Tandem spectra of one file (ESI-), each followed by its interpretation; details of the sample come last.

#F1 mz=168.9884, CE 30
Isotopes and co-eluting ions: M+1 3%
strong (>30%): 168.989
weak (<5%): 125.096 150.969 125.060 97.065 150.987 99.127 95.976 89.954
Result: Reads as inorganic or metal-containing ion. A better scan would help confirm this. Estimated probability 0.78. tR 3.8 min.

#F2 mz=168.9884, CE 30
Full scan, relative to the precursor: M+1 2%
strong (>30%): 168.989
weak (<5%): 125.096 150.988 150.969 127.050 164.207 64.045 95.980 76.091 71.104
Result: Reads as inorganic or metal-containing ion. A better scan would help confirm this. Estimated probability 0.78. tR 3.9 min.

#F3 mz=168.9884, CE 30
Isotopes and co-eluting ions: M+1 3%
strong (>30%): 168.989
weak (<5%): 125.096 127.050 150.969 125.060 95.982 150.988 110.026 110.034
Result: Reads as inorganic or metal-containing ion. A better scan would help confirm this. Estimated probability 0.78. tR 4.1 min.

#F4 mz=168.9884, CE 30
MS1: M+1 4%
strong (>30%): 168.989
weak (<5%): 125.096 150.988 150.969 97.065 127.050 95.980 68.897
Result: Reads as inorganic or metal-containing ion. A better scan would help confirm this. Estimated probability 0.78. tR 4.2 min.

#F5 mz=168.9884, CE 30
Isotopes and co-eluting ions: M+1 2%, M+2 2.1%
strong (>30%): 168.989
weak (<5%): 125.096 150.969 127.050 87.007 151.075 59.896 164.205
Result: Reads as inorganic or metal-containing ion. A better scan would help confirm this. Estimated probability 0.78. tR 4.4 min.

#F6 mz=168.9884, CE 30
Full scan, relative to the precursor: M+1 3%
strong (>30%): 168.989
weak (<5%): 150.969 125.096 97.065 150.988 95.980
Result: Reads as inorganic or metal-containing ion. A better scan would help confirm this. Estimated probability 0.78. tR 4.5 min.

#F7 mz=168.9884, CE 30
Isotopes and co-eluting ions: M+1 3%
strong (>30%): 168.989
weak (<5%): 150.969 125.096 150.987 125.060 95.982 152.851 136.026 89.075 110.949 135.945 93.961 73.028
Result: Reads as inorganic or metal-containing ion. A better scan would help confirm this. Estimated probability 0.78. tR 4.6 min.

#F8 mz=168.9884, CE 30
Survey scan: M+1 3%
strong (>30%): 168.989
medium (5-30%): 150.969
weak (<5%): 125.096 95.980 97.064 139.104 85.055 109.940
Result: Reads as inorganic or metal-containing ion. Estimated probability 0.80. tR 4.7 min.

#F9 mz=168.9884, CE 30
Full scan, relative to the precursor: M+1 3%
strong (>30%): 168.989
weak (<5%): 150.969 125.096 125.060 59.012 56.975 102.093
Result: Reads as inorganic or metal-containing ion. A better scan would help confirm this. Estimated probability 0.78. tR 4.8 min.

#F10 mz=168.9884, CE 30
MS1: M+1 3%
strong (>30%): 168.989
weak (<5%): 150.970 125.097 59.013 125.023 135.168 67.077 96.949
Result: Reads as inorganic or metal-containing ion. A better scan would help confirm this. Estimated probability 0.78. tR 4.9 min.

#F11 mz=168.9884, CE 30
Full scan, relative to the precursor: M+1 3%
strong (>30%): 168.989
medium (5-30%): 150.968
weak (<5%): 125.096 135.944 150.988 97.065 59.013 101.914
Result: Reads as inorganic or metal-containing ion. A better scan would help confirm this. Estimated probability 0.78. tR 5.1 min.

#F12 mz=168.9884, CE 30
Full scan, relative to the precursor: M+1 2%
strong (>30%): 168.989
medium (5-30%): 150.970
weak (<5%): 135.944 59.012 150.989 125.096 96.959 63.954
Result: Reads as inorganic or metal-containing ion. A better scan would help confirm this. Estimated probability 0.78. tR 5.4 min.

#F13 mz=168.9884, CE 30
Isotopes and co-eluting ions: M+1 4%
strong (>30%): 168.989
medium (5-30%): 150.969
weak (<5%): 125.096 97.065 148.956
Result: Reads as inorganic or metal-containing ion. A better scan would help confirm this. Estimated probability 0.78. tR 5.7 min.

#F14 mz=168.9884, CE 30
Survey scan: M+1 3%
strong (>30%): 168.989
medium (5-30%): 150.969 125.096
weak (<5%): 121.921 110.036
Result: Reads as inorganic or metal-containing ion. A better scan would help confirm this. Estimated probability 0.78. tR 5.9 min.

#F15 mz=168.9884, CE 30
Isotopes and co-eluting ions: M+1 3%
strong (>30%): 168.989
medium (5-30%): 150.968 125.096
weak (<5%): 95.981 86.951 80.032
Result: Reads as inorganic or metal-containing ion. Estimated probability 0.65. tR 6.3 min.

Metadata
Sample origin: Homo sapiens
MS platform: Thermo Q Exactive Plus Orbitrap
Method: HILIC amide, negative mode, 1,2-13C-glucose labelling
Material: cell culture medium
Time: end of labelling (14.5 h)
Strain: A549
Genotype: doxycycline-inducible NRF2 knockdown (shNRF2)
Sample: treatment: Dox+ Cell Count
Study: NRF2 supports non-small cell lung cancer growth independently of CBP/p300-enhanced glutathione synthesis: Using 1,2-13C-glucose to measure PPP Flux in A549 cells (Part 3 of 3)
